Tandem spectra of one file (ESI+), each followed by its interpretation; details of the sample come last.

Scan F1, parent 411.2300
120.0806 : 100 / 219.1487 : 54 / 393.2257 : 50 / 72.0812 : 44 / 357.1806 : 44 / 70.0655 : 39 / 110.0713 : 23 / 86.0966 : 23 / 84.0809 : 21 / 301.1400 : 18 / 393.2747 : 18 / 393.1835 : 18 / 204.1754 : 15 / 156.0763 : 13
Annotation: Small ions: 156.0763 C6H10N3O2+, 120.0806 C8H10N+, 110.0713 C5H8N3+, 86.0966 C5H12N+, 84.0809 C5H10N+, 72.0812 C4H10N+, 70.0655 C4H8N+. Commonly read as 120.0806 (phenylalanine immonium), 110.0713 (histidine immonium), 86.0966 (leucine or isoleucine immonium), though other structures fit. No formula scored well. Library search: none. Elutes at 3.3 min.

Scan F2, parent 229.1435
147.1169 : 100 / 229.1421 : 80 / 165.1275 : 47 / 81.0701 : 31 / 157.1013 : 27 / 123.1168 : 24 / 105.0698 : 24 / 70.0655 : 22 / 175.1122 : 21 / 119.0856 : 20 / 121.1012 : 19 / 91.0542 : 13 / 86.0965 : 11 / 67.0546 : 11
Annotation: Losses from the precursor: 3 H2O to 175.1122, CH2O2 + H2O to 165.1275. Small ions: 165.1275 C11H17O+, 123.1168 C9H15+, 121.1012 C9H13+, 86.0965 C5H12N+, 81.0701 C6H9+, 70.0655 C4H8N+, 67.0546 C5H7+. Commonly read as 70.0655 (proline immonium), though other structures fit. No formula scored well. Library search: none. Elutes at 3.3 min.

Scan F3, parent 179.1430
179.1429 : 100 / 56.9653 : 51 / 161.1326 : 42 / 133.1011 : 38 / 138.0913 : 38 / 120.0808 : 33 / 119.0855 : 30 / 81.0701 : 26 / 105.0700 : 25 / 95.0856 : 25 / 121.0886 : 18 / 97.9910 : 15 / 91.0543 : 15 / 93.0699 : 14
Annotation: Losses from the precursor: H2O to 161.1326, C2H6O to 133.1011. Small ions: 161.1326 C12H17+, 133.1011 C10H13+, 120.0808 C8H10N+, 119.0855 C9H11+, 105.0700 C8H9+, 95.0856 C7H11+, 91.0543 C7H7+, 81.0701 C6H9+. Commonly read as 120.0808 (phenylalanine immonium), 91.0543 (benzyl or tropylium), though other structures fit. No formula scored well. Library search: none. Elutes at 3.3 min.

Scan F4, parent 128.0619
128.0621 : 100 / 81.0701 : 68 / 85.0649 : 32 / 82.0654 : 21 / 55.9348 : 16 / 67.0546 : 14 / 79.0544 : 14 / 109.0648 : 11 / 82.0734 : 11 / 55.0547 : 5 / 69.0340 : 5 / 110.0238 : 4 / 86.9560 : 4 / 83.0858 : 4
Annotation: Small ions: 67.0546 C5H7+. No formula scored well. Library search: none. Elutes at 3.3 min.

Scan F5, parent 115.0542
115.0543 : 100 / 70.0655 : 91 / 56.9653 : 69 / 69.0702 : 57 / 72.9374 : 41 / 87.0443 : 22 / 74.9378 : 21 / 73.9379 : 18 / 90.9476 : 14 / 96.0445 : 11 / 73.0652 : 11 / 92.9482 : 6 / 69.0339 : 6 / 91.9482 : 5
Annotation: No formula scored well. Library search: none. Elutes at 3.3 min.

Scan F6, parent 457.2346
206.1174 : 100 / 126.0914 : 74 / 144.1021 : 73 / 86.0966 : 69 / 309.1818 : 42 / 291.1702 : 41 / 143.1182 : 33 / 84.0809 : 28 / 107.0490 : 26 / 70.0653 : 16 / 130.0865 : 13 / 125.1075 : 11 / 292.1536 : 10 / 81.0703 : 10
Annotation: Small ions: 144.1021 C7H14NO2+, 143.1182 C7H15N2O+, 130.0865 C6H12NO2+, 126.0914 C7H12NO+, 107.0490 C7H7O+, 86.0966 C5H12N+, 84.0809 C5H10N+, 70.0653 C4H8N+. Commonly read as 86.0966 (leucine or isoleucine immonium), 84.0809 (lysine or pipecolate immonium), 70.0653 (proline immonium), though other structures fit. No formula scored well. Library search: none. Elutes at 3.4 min.

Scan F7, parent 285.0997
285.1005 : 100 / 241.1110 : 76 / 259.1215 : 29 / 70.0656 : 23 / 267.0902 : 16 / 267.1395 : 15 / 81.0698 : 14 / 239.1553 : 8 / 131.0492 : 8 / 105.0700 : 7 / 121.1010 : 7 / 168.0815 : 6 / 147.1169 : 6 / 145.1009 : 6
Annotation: Losses from the precursor: H2O to 267.0902, CO2 to 241.1110. Tentative composition C13H18ClN2O3+. Elutes at 3.4 min.

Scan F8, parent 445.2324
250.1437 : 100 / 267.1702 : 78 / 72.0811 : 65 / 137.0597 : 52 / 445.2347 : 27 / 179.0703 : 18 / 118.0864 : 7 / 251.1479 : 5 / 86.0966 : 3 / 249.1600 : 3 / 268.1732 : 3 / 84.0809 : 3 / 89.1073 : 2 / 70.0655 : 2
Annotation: Tentatively JBIR-94, COc1cc(CCC(=O)NCCCCNC(=O)CCc2ccc(O)c(OC)c2)ccc1O (C24H32N2O6, [M+H]+). Class: Phenols. Elutes at 3.4 min.
Possible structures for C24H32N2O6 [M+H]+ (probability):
  JBIR-94, COc1cc(CCC(=O)NCCCCNC(=O)CCc2ccc(O)c(OC)c2)ccc1O: 0.70
  not listed: 0.30

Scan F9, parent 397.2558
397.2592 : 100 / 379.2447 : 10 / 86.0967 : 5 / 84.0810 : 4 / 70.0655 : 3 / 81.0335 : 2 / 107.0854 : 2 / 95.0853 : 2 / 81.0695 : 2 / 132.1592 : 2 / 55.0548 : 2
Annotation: Losses from the precursor: H2O to 379.2447. Small ions: 107.0854 C8H11+, 95.0853 C7H11+, 86.0967 C5H12N+, 84.0810 C5H10N+, 81.0695 C6H9+, 81.0335 C5H5O+, 70.0655 C4H8N+, 55.0548 C4H7+. Commonly read as 86.0967 (leucine or isoleucine immonium), 84.0810 (lysine or pipecolate immonium), 70.0655 (proline immonium), though other structures fit. No formula scored well. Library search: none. Elutes at 3.4 min.

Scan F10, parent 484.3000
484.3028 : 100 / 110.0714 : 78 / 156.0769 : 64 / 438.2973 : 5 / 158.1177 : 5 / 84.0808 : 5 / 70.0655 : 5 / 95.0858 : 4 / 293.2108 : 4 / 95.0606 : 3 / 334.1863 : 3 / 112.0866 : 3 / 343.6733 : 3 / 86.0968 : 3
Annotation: Fragment formulas: 156.0769 C6H10N3O2+, 110.0714 C5H8N3+. Likely formula C24H41N3O7 ([M+H]+, ion C24H42N3O7+). Class: Carboxylic acids and derivatives. Elutes at 3.4 min.
Possible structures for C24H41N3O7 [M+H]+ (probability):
  CC(CCCCCCCCCC(=O)NC(Cc1cnc[nH]1)C(=O)O)OC1OC(C)C(O)CC1O (in silico): 0.11
  not listed: 0.89

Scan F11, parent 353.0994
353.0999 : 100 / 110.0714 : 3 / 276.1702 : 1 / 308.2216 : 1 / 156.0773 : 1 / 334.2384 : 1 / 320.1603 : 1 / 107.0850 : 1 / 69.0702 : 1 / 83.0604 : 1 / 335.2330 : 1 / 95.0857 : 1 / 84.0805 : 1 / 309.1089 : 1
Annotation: Losses from the precursor: CO2 to 309.1089. Small ions: 110.0714 C5H8N3+, 107.0850 C8H11+, 95.0857 C7H11+, 84.0805 C5H10N+, 83.0604 C4H7N2+, 69.0702 C5H9+. Commonly read as 110.0714 (histidine immonium), 84.0805 (lysine or pipecolate immonium), though other structures fit. No formula scored well. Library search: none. Elutes at 3.4 min.

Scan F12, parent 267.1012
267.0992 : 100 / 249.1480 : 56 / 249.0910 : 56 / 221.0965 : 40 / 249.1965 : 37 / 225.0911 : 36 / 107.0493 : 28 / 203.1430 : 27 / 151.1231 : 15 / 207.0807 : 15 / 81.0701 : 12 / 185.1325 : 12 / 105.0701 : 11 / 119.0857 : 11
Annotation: Losses from the precursor: H2O to 249.0910, C2H2O to 225.0911, CH2O2 to 221.0965, C2H4O2 to 207.0807. Small ions: 151.1231 C9H15N2+, 119.0857 C9H11+, 107.0493 C7H7O+, 105.0701 C8H9+, 81.0701 C6H9+. No formula scored well. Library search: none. Elutes at 3.4 min.

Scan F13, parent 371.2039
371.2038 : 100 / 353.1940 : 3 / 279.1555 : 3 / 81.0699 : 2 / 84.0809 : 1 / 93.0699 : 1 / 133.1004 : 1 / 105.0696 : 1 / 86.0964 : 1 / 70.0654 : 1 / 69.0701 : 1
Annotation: Losses from the precursor: H2O to 353.1940. Small ions: 105.0696 C8H9+, 93.0699 C7H9+, 86.0964 C5H12N+, 84.0809 C5H10N+, 81.0699 C6H9+, 70.0654 C4H8N+, 69.0701 C5H9+. Commonly read as 86.0964 (leucine or isoleucine immonium), 84.0809 (lysine or pipecolate immonium), 70.0654 (proline immonium), though other structures fit. No formula scored well. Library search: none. Elutes at 3.4 min.

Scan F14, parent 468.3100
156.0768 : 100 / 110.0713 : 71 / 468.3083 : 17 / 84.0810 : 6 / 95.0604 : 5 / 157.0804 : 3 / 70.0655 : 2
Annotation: Small ions: 156.0768 C6H10N3O2+, 110.0713 C5H8N3+, 84.0810 C5H10N+. Commonly read as 110.0713 (histidine immonium), though other structures fit. No formula scored well. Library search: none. Elutes at 3.4 min.

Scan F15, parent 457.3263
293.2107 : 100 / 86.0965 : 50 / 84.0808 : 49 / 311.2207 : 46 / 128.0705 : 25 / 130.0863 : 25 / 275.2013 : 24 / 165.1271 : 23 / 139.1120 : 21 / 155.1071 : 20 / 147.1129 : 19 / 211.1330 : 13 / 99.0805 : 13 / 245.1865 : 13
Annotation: Tentative composition C24H45N2O6+. A better scan would help confirm this. Elutes at 3.4 min.

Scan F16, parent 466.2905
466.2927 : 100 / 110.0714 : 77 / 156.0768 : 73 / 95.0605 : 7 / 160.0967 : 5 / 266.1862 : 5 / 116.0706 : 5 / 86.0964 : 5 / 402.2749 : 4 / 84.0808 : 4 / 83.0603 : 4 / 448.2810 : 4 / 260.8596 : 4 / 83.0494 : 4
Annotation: Tentative composition C24H40N3O6+. Elutes at 3.4 min.

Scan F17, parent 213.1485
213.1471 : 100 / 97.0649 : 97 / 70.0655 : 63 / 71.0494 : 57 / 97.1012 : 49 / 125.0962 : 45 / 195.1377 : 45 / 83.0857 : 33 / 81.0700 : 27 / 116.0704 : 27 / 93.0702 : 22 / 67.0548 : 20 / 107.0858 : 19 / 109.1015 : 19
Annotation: Losses from the precursor: H2O to 195.1377. Small ions: 125.0962 C8H13O+, 97.1012 C7H13+, 97.0649 C6H9O+, 93.0702 C7H9+, 83.0857 C6H11+, 81.0700 C6H9+, 71.0494 C4H7O+, 67.0548 C5H7+. No formula scored well. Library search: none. Elutes at 3.4 min.

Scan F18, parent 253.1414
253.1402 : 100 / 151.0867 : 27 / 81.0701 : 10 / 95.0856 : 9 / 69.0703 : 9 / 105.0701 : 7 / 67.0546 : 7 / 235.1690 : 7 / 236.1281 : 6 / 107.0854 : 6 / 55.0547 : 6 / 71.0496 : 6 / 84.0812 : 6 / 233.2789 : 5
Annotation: Small ions: 107.0854 C8H11+, 95.0856 C7H11+, 84.0812 C5H10N+, 81.0701 C6H9+, 71.0496 C4H7O+, 69.0703 C5H9+, 67.0546 C5H7+, 55.0547 C4H7+. Commonly read as 84.0812 (lysine or pipecolate immonium), though other structures fit. No formula scored well. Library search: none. Elutes at 3.4 min.

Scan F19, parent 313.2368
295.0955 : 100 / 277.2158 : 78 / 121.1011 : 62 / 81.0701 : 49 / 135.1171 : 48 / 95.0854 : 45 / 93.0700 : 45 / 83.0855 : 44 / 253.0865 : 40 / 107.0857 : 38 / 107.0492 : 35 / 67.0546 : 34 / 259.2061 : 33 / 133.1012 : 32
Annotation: Losses from the precursor: 2 H2O to 277.2158, 3 H2O to 259.2061. Fragments: 277.2158 C18H29O2+, 135.1171 C10H15+, 121.1011 C9H13+, 81.0701 C6H9+. The ion is C18H33O4+. Elutes at 3.5 min.

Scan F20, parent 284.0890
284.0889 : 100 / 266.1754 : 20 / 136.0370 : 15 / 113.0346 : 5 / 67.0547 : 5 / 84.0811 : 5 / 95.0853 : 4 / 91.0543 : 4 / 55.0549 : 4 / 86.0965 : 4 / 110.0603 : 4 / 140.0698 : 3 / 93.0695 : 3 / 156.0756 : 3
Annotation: Tentative composition C14H15NNaO4+. This ion alone may not settle the call. Elutes at 3.5 min.

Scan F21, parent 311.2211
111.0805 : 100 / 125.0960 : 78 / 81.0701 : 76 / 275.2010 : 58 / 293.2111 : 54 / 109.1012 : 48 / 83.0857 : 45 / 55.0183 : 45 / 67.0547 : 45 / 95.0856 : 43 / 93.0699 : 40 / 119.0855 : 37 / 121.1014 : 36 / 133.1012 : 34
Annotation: Losses from the precursor: H2O to 293.2111, 2 H2O to 275.2010. Small ions: 125.0960 C8H13O+, 111.0805 C7H11O+, 109.1012 C8H13+, 95.0856 C7H11+, 83.0857 C6H11+, 81.0701 C6H9+, 67.0547 C5H7+, 55.0183 C3H3O+. No formula scored well. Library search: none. Elutes at 3.5 min.

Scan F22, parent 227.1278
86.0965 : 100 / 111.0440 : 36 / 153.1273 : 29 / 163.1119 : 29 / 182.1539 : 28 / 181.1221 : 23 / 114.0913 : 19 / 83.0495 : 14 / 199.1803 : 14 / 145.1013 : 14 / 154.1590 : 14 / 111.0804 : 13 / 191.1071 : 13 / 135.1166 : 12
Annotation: Losses from the precursor: 2 H2O to 191.1071, CH2O2 to 181.1221, CH2O2 + H2O to 163.1119, C2H2O3 to 153.1273. Small ions: 163.1119 C11H15O+, 153.1273 C10H17O+, 135.1166 C10H15+, 111.0804 C7H11O+, 111.0440 C6H7O2+, 86.0965 C5H12N+, 83.0495 C5H7O+. Commonly read as 86.0965 (leucine or isoleucine immonium), though other structures fit. No formula scored well. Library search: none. Elutes at 3.5 min.

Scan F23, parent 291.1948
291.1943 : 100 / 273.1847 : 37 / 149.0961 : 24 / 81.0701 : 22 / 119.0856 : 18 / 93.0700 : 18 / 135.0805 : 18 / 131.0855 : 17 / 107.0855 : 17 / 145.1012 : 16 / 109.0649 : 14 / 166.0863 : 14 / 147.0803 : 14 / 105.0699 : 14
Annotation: Losses from the precursor: H2O to 273.1847. Small ions: 149.0961 C10H13O+, 145.1012 C11H13+, 135.0805 C9H11O+, 131.0855 C10H11+, 119.0856 C9H11+, 107.0855 C8H11+, 93.0700 C7H9+, 81.0701 C6H9+. No formula scored well. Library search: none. Elutes at 3.5 min.

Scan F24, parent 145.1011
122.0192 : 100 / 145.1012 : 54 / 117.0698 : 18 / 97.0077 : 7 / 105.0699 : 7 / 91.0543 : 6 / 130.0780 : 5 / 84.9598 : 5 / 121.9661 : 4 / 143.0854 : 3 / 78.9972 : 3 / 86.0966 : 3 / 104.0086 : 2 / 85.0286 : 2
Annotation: Losses from the precursor: C2H4 to 117.0698. Peaks explained: 117.0698 C9H9+, 105.0699 C8H9+, 91.0543 C7H7+. The ion is C11H13+. Some main peaks are unassigned, so the spectrum may be mixed. Elutes at 3.5 min.

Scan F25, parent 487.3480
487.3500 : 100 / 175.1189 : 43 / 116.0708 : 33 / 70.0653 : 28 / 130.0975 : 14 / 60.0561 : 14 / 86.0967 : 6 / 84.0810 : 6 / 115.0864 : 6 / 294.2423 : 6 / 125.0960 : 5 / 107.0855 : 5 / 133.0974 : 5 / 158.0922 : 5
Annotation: Small ions: 130.0975 C5H12N3O+, 125.0960 C8H13O+, 116.0708 C5H10NO2+, 115.0864 C5H11N2O+, 107.0855 C8H11+, 86.0967 C5H12N+, 84.0810 C5H10N+, 70.0653 C4H8N+. Commonly read as 70.0653 (proline immonium), though other structures fit. Tentative formulas, best first: C24H47N4O6+ 0.12. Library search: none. Elutes at 3.5 min.

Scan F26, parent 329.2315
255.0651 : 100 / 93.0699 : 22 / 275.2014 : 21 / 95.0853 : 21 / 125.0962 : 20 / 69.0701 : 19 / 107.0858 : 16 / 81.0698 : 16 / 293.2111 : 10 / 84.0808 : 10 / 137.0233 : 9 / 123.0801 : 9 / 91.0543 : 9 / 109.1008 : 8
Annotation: Losses from the precursor: 2 H2O to 293.2111. Tentative composition C18H33O5+. Elutes at 3.5 min.

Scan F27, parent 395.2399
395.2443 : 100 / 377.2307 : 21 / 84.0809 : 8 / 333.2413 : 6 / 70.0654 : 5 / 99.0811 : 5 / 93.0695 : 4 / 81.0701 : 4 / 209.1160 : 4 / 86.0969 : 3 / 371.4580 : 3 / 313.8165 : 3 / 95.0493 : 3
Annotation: Losses from the precursor: H2O to 377.2307. Small ions: 99.0811 C6H11O+, 95.0493 C6H7O+, 93.0695 C7H9+, 86.0969 C5H12N+, 84.0809 C5H10N+, 81.0701 C6H9+, 70.0654 C4H8N+. Commonly read as 86.0969 (leucine or isoleucine immonium), 84.0809 (lysine or pipecolate immonium), 70.0654 (proline immonium), though other structures fit. No formula scored well. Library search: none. Elutes at 3.6 min.

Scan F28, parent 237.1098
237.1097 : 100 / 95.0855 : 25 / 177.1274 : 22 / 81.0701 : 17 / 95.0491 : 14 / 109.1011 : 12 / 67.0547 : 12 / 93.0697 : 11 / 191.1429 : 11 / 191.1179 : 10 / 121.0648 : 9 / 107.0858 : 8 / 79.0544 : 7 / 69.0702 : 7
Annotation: Small ions: 109.1011 C8H13+, 107.0858 C8H11+, 95.0855 C7H11+, 95.0491 C6H7O+, 93.0697 C7H9+, 81.0701 C6H9+, 79.0544 C6H7+, 67.0547 C5H7+. No formula scored well. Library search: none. Elutes at 3.6 min.

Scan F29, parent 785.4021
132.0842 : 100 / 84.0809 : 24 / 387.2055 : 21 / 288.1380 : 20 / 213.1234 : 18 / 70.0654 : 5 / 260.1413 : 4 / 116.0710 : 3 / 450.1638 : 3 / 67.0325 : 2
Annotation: Tentative composition C38H57N8O8S+. Elutes at 3.6 min.

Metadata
Source: Mus musculus
Mass spectrometer: Q Exactive
Study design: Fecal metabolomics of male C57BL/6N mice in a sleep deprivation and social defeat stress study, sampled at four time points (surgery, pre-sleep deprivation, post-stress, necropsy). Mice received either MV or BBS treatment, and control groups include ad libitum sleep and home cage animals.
Extract: methanol-water (1:1)
Strain: C57BL/6N
Time: necropsy
Treatment: MV
Material: stool
Method: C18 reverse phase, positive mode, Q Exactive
Latitude and longitude as deposited: 42.06 N, 87.67 W
Sleep: sleep deprivation
Study: ONR Primary - Stool
Keywords: sleep, GNPS, ONR, Stool, Metabolomics
Accession: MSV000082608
